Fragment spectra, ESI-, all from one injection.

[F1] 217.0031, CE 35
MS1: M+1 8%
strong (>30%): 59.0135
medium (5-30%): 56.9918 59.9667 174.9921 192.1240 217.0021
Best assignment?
Ranked ion formulas (unconfirmed): C4H11O6P2- 0.10. Neutral losses: C2H2O to 174.9921. Retention 0.4 min.

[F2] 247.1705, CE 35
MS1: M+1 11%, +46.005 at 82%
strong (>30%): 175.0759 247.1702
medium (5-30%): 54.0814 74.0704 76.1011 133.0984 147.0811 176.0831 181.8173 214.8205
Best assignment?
Best ion formula, uncertain: C16H23O2-. Retention 0.4 min.

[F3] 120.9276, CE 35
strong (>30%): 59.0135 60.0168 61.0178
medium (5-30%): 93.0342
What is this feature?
No annotation. The spectrum may be mixed. Retention 0.4 min.

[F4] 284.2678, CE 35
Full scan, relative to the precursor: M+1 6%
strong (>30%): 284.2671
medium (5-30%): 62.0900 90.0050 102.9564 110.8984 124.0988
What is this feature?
Best ion formula, uncertain: C18H35O2-. What was isolated is the M+1 isotope of that ion. Retention 0.4 min.

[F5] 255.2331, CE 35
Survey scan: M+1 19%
strong (>30%): 59.0135 [C2H3O2-] 255.2326 [C16H31O2- precursor]
medium (5-30%): 219.8452
weak (<5%): 80.0490 95.0143 138.0090
What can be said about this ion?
C16H31O2-; most likely C16H32O2 as [M-H]-. No structure assigned. Retention 0.4 min.
Chance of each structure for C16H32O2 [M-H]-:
  tetradecan-2-yl acetate, CCCCCCCCCCCCC(C)OC(C)=O: 0.07
  Tetradecyl acetate, CCCCCCCCCCCCCCOC(C)=O: 0.06
  tetradecan-6-yl acetate, CCCCCCCCC(CCCCC)OC(C)=O: 0.05
  tetradecan-7-yl acetate, CCCCCCCC(CCCCCC)OC(C)=O: 0.05
  not listed: 0.77

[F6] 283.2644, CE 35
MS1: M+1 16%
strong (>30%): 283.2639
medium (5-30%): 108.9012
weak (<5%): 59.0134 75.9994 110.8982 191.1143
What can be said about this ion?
Best ion formula, uncertain: C18H35O2-. Retention 0.4 min.

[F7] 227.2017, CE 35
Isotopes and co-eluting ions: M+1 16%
strong (>30%): 59.0136 [C2H3O2-] 227.2010 [C14H27O2- precursor]
medium (5-30%): 73.9526 152.8494 180.1464
What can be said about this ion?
C14H27O2-; most likely C14H28O2 as [M-H]-. No structure assigned. Retention 0.4 min.
Chance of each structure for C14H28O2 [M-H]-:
  Dodecyl acetate, CCCCCCCCCCCCOC(C)=O: 0.25
  not listed: 0.75

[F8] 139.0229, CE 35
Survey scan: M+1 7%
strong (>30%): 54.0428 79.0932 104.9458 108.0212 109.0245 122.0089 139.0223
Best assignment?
Ion formula C6H4NO3-; adduct and structure open. What was isolated is the M+1 isotope of that ion. Retention 0.4 min.

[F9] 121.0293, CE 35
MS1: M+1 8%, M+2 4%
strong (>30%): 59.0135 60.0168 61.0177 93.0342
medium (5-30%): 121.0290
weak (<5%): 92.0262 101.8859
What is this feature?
C7H5O2-; most likely C7H6O2 as [M-H]-. No structure assigned. Retention 0.4 min.

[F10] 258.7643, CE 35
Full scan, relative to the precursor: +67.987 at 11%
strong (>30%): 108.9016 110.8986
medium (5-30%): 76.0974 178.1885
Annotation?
Likely inorganic or metal-containing ion. Retention 0.4 min.

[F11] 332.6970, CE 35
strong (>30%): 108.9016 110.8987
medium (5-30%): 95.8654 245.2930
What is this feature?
Likely inorganic or metal-containing ion. Retention 0.4 min.

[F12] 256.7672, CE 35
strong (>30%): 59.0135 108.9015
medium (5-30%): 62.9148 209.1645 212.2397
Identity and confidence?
Likely inorganic or metal-containing ion. A better scan would help confirm this. Retention 0.4 min.

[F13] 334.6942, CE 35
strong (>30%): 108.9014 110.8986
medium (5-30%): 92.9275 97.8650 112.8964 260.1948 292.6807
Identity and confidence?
Likely inorganic or metal-containing ion. Retention 0.4 min.

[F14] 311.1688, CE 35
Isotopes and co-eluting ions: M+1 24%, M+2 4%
strong (>30%): 183.0118 [C8H7O3S-] 311.1684 [C17H27O3S- precursor]
medium (5-30%): 184.0196 [C8H8O3S-•] 201.8667 277.0204
Which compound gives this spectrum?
C17H27O3S-; most likely C17H28O3S as [M-H]-. No structure assigned. Likely class: Benzene and substituted derivatives. A better scan would help confirm this. Retention 0.4 min.
Chance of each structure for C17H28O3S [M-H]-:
  4-undecan-3-ylbenzenesulfonic acid, CCCCCCCCC(CC)c1ccc(S(=O)(=O)O)cc1: 0.12
  4-undecan-6-ylbenzenesulfonic acid, CCCCCC(CCCCC)c1ccc(S(=O)(=O)O)cc1: 0.10
  C11-LAS, CCCCCCC(CCCC)c1ccc(S(=O)(=O)O)cc1: 0.06
  4-undecan-2-ylbenzenesulfonic acid, CCCCCCCCCC(C)c1ccc(S(=O)(=O)O)cc1: 0.06
  not listed: 0.66

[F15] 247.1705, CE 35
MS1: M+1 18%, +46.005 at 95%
strong (>30%): 175.0757 [C11H11O2- (C5H12 lost)] 247.1698 [C16H23O2- precursor]
medium (5-30%): 56.0756 68.1003 84.0346 159.0153 176.0839 [C11H12O2-•] 184.2060 219.1752 [C15H23O- (CO lost)]
Identity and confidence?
Best ion formula, uncertain: C16H23O2-. Retention 0.5 min.
Chance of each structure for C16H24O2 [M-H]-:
  Cc1cc(C(C)(C)CC(C)(C)C)cc(C=O)c1O: 0.11
  7-(2-methylheptan-2-yl)-2,3-dihydro-1-benzofuran-4-ol, CCCCCC(C)(C)c1ccc(O)c2c1OCC2: 0.03
  not listed: 0.86

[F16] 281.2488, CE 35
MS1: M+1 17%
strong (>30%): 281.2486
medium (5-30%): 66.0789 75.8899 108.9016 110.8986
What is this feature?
Best ion formula, uncertain: C18H33O2-. Retention 0.5 min.

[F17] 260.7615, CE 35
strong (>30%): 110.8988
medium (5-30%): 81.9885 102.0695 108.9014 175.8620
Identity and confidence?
Likely inorganic or metal-containing ion. Retention 0.5 min.

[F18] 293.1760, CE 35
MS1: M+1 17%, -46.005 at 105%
strong (>30%): 220.1464 [C14H20O2-•] 221.1540 [C14H21O2- (C3H4O2 lost)] 236.1048 [C13H16O4-•]
medium (5-30%): 61.0521 110.8987 114.9125 138.9238 150.0056 150.0119 174.1592 232.1110
Which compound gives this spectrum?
Ion formula C17H25O4-; adduct and structure open. A better scan would help confirm this. Retention 0.5 min.

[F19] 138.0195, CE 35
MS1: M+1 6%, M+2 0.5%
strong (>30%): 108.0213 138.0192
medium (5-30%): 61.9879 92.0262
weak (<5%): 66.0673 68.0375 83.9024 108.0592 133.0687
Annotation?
Ion formula C6H4NO3-; adduct and structure open. Retention 0.5 min.

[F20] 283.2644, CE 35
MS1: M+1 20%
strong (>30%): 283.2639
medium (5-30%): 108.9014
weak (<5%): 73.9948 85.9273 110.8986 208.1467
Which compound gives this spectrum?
Best ion formula, uncertain: C18H35O2-. Retention 0.5 min.

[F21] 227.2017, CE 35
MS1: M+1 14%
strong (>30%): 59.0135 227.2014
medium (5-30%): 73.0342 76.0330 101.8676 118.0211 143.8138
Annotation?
Ion formula C14H27O2-; adduct and structure open. Retention 0.5 min.

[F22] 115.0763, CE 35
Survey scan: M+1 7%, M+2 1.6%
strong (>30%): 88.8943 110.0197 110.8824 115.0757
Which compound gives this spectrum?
Best ion formula, uncertain: C6H11O2-. A better scan would help confirm this. Some main peaks are unassigned, so the spectrum may be mixed. Retention 0.5 min.

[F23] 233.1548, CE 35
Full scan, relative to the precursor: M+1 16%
strong (>30%): 59.0135 [C2H3O2-] 233.1544 [C15H21O2- precursor]
medium (5-30%): 51.9775 94.9245 121.0685 154.9472 161.0600 [C10H9O2- (C5H12 lost)]
What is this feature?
C15H21O2-; most likely C15H22O2 as [M-H]-. No structure assigned. Retention 0.5 min.

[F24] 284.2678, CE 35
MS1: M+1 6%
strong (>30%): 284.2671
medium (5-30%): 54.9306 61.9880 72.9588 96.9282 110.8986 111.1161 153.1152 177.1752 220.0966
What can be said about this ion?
Best ion formula, uncertain: C18H35O2-. What was isolated is the M+1 isotope of that ion. Retention 0.5 min.

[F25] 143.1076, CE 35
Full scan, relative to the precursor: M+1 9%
strong (>30%): 59.0135 [C2H3O2- (C6H12 lost)] 143.1073 [C8H15O2- precursor]
What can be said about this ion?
C8H15O2-; most likely C8H16O2 as [M-H]-. No structure assigned. Retention 0.5 min.
Chance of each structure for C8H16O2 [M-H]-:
  Hexyl acetate, CCCCCCOC(C)=O: 0.25
  not listed: 0.75

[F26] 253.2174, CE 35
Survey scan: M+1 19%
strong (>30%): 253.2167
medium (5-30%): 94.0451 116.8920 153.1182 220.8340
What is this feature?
Best ion formula, uncertain: C16H29O2-. A better scan would help confirm this. Retention 0.5 min.

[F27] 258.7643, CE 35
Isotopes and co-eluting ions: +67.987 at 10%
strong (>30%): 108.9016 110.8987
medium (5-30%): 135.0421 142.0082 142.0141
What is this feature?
Likely inorganic or metal-containing ion. Retention 0.5 min.

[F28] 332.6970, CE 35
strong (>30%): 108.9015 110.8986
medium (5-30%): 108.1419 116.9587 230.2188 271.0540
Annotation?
Likely inorganic or metal-containing ion. Retention 0.5 min.

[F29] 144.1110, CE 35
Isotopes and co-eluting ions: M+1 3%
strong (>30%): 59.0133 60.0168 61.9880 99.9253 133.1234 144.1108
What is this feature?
Ion formula C8H15O2-; adduct and structure open. What was isolated is the M+1 isotope of that ion. Retention 0.5 min.

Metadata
Species: Vibrio cholerae
Instrument: Thermo Fusion Orbitrap
Material: bacterial cells
Method: hilic neg
Strain: N16961 background
Sample: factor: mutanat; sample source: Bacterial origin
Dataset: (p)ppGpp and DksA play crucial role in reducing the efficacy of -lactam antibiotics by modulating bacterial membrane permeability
